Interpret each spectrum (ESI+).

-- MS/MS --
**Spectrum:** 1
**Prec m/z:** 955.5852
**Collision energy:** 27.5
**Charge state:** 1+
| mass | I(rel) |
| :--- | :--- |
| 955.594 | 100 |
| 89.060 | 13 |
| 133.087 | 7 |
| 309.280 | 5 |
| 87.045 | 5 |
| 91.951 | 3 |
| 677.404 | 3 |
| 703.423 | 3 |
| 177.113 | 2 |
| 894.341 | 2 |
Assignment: Low-mass fragments fit 89.060 C4H9O2+, 87.045 C4H7O2+. Possible markers: 89.060 (polyethylene glycol unit). Eluted at 4.7 min.

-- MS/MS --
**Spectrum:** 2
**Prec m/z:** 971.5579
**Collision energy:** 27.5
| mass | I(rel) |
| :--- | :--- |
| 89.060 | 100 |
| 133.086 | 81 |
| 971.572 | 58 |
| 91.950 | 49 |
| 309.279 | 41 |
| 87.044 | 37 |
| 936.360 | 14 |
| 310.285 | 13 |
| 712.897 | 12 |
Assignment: Low-mass fragments fit 89.060 C4H9O2+, 87.044 C4H7O2+. Possible markers: 89.060 (polyethylene glycol unit). The spectrum may be mixed. Eluted at 4.7 min.

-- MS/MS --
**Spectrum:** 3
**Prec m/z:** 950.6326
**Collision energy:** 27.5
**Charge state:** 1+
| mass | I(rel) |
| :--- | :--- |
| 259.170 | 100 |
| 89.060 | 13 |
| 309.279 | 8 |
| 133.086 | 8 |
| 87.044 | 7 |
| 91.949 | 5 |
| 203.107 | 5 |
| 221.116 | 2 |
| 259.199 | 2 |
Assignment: Low-mass fragments fit 89.060 C4H9O2+, 87.044 C4H7O2+. Eluted at 4.7 min.

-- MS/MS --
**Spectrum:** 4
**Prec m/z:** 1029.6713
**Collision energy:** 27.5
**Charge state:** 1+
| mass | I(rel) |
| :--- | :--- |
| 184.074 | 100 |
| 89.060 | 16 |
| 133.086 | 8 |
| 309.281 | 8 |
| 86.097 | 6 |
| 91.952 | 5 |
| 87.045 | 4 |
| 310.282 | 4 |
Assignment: Low-mass fragments fit 89.060 C4H9O2+, 86.097 C5H12N+. Possible markers: 89.060 (polyethylene glycol unit). Eluted at 4.7 min.

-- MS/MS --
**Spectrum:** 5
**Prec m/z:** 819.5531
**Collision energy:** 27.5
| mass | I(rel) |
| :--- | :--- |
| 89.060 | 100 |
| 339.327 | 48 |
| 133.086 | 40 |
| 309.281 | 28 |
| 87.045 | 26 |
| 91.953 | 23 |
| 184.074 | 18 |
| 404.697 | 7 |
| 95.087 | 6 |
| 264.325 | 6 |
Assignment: Low-mass fragments fit 95.087 C7H11+, 89.060 C4H9O2+, 87.045 C4H7O2+. Possible markers: 89.060 (polyethylene glycol unit). Eluted at 4.8 min.

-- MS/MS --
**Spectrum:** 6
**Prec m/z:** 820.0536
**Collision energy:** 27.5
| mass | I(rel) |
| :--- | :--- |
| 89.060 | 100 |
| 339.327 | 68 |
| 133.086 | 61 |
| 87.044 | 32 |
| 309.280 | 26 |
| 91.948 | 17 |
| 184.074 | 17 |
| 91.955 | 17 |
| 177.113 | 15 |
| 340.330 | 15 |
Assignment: Low-mass fragments fit 89.060 C4H9O2+, 87.044 C4H7O2+. Possible markers: 89.060 (polyethylene glycol unit). Eluted at 4.8 min.

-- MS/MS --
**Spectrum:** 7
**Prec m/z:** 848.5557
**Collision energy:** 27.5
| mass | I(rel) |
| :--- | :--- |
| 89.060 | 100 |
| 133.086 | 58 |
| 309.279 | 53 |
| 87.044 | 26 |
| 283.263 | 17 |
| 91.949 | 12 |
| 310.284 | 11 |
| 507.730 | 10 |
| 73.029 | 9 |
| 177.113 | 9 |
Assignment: Low-mass fragments fit 89.060 C4H9O2+, 87.044 C4H7O2+, 73.029 C3H5O2+. Possible markers: 89.060 (polyethylene glycol unit). The spectrum may be mixed. Eluted at 5.2 min.

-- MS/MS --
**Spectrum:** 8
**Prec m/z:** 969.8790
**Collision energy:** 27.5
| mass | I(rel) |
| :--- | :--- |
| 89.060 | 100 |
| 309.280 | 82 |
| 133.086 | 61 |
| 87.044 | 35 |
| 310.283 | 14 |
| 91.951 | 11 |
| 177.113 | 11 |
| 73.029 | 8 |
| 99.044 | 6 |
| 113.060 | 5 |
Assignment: Low-mass fragments fit 89.060 C4H9O2+, 87.044 C4H7O2+, 73.029 C3H5O2+. Possible markers: 89.060 (polyethylene glycol unit). The spectrum may be mixed. Eluted at 5.5 min.

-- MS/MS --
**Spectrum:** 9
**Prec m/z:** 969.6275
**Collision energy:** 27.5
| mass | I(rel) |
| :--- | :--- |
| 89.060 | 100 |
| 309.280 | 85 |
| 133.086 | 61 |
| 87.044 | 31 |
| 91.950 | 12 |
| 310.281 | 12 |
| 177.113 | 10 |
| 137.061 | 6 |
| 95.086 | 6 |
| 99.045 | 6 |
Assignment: Low-mass fragments fit 95.086 C7H11+, 89.060 C4H9O2+, 87.044 C4H7O2+. Possible markers: 89.060 (polyethylene glycol unit). The spectrum may be mixed. Eluted at 5.5 min.

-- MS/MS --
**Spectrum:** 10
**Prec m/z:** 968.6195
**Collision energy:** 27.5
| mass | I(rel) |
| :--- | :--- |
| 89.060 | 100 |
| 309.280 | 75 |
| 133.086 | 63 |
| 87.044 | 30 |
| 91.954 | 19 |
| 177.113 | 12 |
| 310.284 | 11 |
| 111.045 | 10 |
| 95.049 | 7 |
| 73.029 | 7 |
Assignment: Low-mass fragments fit 89.060 C4H9O2+, 87.044 C4H7O2+, 73.029 C3H5O2+. Possible markers: 89.060 (polyethylene glycol unit). The spectrum may be mixed. Eluted at 5.5 min.

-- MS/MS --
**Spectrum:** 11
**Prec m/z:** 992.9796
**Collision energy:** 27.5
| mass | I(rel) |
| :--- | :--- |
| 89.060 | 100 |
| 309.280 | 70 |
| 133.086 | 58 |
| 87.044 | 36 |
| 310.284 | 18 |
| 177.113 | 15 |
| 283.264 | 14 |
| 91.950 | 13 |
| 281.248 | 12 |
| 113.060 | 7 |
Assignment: Low-mass fragments fit 89.060 C4H9O2+, 87.044 C4H7O2+. Possible markers: 89.060 (polyethylene glycol unit). The spectrum may be mixed. Eluted at 5.5 min.

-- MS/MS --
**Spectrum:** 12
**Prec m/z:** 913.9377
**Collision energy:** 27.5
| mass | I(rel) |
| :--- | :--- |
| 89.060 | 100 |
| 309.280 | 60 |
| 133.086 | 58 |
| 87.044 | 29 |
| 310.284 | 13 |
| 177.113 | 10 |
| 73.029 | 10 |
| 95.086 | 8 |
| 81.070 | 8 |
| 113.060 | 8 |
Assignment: Low-mass fragments fit 95.086 C7H11+, 89.060 C4H9O2+, 87.044 C4H7O2+, 81.070 C6H9+, 73.029 C3H5O2+. Possible markers: 89.060 (polyethylene glycol unit). The spectrum may be mixed. Eluted at 5.5 min.

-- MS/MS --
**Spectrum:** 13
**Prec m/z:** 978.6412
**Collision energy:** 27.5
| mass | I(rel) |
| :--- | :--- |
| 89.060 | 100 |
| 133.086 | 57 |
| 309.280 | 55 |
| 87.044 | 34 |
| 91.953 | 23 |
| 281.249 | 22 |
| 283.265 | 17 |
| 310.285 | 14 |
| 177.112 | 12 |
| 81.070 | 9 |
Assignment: Low-mass fragments fit 89.060 C4H9O2+, 87.044 C4H7O2+, 81.070 C6H9+. Possible markers: 89.060 (polyethylene glycol unit). The spectrum may be mixed. Eluted at 5.5 min.

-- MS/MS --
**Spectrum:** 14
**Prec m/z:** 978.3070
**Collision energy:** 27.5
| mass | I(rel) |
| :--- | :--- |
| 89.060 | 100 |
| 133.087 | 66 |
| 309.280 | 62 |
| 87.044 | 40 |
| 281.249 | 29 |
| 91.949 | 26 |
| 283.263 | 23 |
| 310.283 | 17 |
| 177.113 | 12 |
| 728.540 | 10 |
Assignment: Low-mass fragments fit 89.060 C4H9O2+, 87.044 C4H7O2+. Possible markers: 89.060 (polyethylene glycol unit). The spectrum may be mixed. Eluted at 5.5 min.

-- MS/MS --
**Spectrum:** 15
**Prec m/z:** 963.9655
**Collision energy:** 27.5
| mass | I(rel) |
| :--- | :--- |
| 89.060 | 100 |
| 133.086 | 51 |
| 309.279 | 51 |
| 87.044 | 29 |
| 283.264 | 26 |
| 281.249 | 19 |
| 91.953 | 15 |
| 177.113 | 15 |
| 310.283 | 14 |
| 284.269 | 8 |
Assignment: Low-mass fragments fit 89.060 C4H9O2+, 87.044 C4H7O2+. Possible markers: 89.060 (polyethylene glycol unit). The spectrum may be mixed. Eluted at 5.5 min.

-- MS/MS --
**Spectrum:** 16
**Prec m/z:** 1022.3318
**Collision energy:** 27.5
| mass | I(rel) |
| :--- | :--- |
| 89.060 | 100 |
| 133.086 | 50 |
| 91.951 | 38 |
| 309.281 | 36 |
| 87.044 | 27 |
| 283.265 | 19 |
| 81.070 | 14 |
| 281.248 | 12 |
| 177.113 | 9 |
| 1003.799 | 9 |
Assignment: Low-mass fragments fit 89.060 C4H9O2+, 87.044 C4H7O2+, 81.070 C6H9+. Possible markers: 89.060 (polyethylene glycol unit). The spectrum may be mixed. Eluted at 5.5 min.

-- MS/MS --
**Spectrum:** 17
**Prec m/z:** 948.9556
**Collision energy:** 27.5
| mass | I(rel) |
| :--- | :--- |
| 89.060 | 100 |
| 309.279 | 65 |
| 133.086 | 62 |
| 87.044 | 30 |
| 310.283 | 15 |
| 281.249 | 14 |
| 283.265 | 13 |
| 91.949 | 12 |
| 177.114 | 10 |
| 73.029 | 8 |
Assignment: Low-mass fragments fit 89.060 C4H9O2+, 87.044 C4H7O2+, 73.029 C3H5O2+. Possible markers: 89.060 (polyethylene glycol unit). The spectrum may be mixed. Eluted at 5.5 min.

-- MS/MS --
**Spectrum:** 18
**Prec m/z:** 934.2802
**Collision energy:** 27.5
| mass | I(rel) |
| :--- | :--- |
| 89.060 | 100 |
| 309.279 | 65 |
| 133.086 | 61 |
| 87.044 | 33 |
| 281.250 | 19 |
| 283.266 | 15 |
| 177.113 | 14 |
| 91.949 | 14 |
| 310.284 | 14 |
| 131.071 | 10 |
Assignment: Low-mass fragments fit 89.060 C4H9O2+, 87.044 C4H7O2+. Possible markers: 89.060 (polyethylene glycol unit). The spectrum may be mixed. Eluted at 5.5 min.

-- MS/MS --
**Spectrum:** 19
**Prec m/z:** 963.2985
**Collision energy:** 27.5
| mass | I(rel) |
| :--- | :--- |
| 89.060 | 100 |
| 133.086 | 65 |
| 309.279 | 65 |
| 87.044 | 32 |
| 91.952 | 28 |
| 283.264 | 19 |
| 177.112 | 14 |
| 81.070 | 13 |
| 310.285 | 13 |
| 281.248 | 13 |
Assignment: Low-mass fragments fit 89.060 C4H9O2+, 87.044 C4H7O2+, 81.070 C6H9+. Possible markers: 89.060 (polyethylene glycol unit). The spectrum may be mixed. Eluted at 5.5 min.

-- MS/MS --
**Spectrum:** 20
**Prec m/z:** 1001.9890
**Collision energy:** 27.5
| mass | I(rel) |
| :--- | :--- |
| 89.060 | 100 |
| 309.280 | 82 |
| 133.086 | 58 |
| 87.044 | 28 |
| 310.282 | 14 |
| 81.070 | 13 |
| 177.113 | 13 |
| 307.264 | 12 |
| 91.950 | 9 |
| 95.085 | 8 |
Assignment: Low-mass fragments fit 89.060 C4H9O2+, 87.044 C4H7O2+, 81.070 C6H9+. Possible markers: 89.060 (polyethylene glycol unit). The spectrum may be mixed. Eluted at 5.5 min.

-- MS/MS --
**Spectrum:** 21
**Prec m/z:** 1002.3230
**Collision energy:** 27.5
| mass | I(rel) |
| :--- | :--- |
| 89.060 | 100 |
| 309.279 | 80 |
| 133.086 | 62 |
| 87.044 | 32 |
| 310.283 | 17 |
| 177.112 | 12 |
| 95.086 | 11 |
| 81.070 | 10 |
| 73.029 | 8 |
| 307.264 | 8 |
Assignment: Low-mass fragments fit 95.086 C7H11+, 89.060 C4H9O2+, 87.044 C4H7O2+, 81.070 C6H9+, 73.029 C3H5O2+. Possible markers: 89.060 (polyethylene glycol unit). The spectrum may be mixed. Eluted at 5.5 min.

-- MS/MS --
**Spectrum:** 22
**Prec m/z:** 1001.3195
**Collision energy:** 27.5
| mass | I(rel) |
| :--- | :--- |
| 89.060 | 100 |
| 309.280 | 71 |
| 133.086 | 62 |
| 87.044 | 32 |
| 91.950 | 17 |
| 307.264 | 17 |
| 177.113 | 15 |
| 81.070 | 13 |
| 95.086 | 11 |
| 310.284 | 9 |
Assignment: Low-mass fragments fit 95.086 C7H11+, 89.060 C4H9O2+, 87.044 C4H7O2+, 81.070 C6H9+. Possible markers: 89.060 (polyethylene glycol unit). The spectrum may be mixed. Eluted at 5.5 min.

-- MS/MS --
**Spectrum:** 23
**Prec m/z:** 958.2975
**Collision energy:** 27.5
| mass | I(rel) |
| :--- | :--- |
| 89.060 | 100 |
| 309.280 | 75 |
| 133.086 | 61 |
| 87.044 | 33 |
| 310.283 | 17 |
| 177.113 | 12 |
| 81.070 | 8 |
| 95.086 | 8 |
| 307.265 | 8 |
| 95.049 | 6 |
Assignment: Low-mass fragments fit 95.086 C7H11+, 89.060 C4H9O2+, 87.044 C4H7O2+, 81.070 C6H9+. Possible markers: 89.060 (polyethylene glycol unit). The spectrum may be mixed. Eluted at 5.5 min.

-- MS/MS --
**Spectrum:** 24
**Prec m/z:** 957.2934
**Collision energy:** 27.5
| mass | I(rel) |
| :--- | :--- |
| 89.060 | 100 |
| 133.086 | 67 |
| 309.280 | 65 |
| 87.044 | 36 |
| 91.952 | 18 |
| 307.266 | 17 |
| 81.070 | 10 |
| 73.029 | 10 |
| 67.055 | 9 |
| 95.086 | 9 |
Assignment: Low-mass fragments fit 95.086 C7H11+, 89.060 C4H9O2+, 87.044 C4H7O2+, 81.070 C6H9+, 73.029 C3H5O2+, 67.055 C5H7+. Possible markers: 89.060 (polyethylene glycol unit). The spectrum may be mixed. Eluted at 5.5 min.

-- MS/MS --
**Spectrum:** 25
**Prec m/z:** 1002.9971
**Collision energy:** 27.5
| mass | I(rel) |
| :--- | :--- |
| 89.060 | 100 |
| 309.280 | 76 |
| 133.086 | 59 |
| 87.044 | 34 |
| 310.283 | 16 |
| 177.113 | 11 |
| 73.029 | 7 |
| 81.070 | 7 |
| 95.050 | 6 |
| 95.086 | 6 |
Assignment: Low-mass fragments fit 95.086 C7H11+, 89.060 C4H9O2+, 87.044 C4H7O2+, 81.070 C6H9+, 73.029 C3H5O2+. Possible markers: 89.060 (polyethylene glycol unit). The spectrum may be mixed. Eluted at 5.5 min.

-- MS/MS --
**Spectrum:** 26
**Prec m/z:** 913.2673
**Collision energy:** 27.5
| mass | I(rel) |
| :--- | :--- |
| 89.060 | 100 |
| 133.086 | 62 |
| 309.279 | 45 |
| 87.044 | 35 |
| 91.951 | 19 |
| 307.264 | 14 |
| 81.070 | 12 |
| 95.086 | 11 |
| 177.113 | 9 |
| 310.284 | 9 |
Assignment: Low-mass fragments fit 95.086 C7H11+, 89.060 C4H9O2+, 87.044 C4H7O2+, 81.070 C6H9+. Possible markers: 89.060 (polyethylene glycol unit). The spectrum may be mixed. Eluted at 5.6 min.

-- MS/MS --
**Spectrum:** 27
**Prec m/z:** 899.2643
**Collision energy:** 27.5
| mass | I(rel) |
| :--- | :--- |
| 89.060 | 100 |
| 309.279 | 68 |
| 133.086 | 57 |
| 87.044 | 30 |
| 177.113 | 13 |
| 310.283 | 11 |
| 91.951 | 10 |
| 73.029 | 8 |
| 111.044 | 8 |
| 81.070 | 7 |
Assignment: Low-mass fragments fit 89.060 C4H9O2+, 87.044 C4H7O2+, 81.070 C6H9+, 73.029 C3H5O2+. Possible markers: 89.060 (polyethylene glycol unit). The spectrum may be mixed. Eluted at 5.6 min.

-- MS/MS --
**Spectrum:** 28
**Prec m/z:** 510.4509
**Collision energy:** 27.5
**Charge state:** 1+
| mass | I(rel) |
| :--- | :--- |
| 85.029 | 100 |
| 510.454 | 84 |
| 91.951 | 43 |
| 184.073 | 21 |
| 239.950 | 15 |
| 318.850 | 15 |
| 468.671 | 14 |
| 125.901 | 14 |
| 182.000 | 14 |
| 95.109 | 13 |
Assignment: Low-mass fragments fit 85.029 C4H5O2+. Eluted at 5.6 min.

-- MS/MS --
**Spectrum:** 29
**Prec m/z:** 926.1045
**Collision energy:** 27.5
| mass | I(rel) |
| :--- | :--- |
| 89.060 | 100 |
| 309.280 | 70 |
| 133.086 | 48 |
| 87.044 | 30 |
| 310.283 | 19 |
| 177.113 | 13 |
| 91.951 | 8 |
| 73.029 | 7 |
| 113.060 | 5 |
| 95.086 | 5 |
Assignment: Low-mass fragments fit 95.086 C7H11+, 89.060 C4H9O2+, 87.044 C4H7O2+, 73.029 C3H5O2+. Possible markers: 89.060 (polyethylene glycol unit). The spectrum may be mixed. Eluted at 5.6 min.

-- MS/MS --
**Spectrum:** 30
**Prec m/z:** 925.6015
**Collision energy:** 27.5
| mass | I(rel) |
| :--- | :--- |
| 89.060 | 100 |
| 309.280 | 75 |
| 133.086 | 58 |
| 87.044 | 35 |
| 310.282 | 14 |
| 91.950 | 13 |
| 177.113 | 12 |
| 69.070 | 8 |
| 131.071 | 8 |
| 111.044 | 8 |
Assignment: Low-mass fragments fit 89.060 C4H9O2+, 87.044 C4H7O2+, 69.070 C5H9+. Possible markers: 89.060 (polyethylene glycol unit). The spectrum may be mixed. Eluted at 5.6 min.

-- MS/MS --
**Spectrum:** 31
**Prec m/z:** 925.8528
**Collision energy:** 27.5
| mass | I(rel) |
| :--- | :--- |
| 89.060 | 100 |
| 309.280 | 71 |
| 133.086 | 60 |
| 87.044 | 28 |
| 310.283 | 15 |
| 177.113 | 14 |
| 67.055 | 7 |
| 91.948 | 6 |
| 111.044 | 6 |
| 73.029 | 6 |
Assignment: Low-mass fragments fit 89.060 C4H9O2+, 87.044 C4H7O2+, 73.029 C3H5O2+, 67.055 C5H7+. Possible markers: 89.060 (polyethylene glycol unit). The spectrum may be mixed. Eluted at 5.6 min.

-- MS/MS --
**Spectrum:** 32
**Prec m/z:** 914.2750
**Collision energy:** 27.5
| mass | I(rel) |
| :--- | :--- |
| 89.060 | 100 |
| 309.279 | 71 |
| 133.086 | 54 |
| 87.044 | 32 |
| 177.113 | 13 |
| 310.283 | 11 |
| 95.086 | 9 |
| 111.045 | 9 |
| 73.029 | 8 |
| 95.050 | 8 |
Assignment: Low-mass fragments fit 95.086 C7H11+, 89.060 C4H9O2+, 87.044 C4H7O2+, 73.029 C3H5O2+. Possible markers: 89.060 (polyethylene glycol unit). The spectrum may be mixed. Eluted at 5.6 min.

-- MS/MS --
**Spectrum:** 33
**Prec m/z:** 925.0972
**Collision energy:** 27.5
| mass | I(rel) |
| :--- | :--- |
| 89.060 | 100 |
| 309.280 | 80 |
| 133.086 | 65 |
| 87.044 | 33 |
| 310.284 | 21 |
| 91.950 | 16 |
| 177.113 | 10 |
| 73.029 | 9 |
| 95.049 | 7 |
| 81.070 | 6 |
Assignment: Low-mass fragments fit 89.060 C4H9O2+, 87.044 C4H7O2+, 81.070 C6H9+, 73.029 C3H5O2+. Possible markers: 89.060 (polyethylene glycol unit). The spectrum may be mixed. Eluted at 5.6 min.

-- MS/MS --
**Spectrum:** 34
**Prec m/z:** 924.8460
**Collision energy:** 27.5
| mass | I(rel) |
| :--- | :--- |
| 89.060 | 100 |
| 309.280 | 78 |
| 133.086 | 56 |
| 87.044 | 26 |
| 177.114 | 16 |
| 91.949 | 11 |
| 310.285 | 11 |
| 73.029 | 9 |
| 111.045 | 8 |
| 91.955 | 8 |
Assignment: Low-mass fragments fit 89.060 C4H9O2+, 87.044 C4H7O2+, 73.029 C3H5O2+. Possible markers: 89.060 (polyethylene glycol unit). The spectrum may be mixed. Eluted at 5.6 min.

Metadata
Source: Mus musculus
MS platform: Thermo Q Exactive Orbitrap
This injection: medium: control diet; treatment: vehicle; material: blood plasma; chromatography: Reversed phase; Thermo Acclaim C30 (150 x 2.1mm,3um); sample source: Plasma; diet: ctrl
Project: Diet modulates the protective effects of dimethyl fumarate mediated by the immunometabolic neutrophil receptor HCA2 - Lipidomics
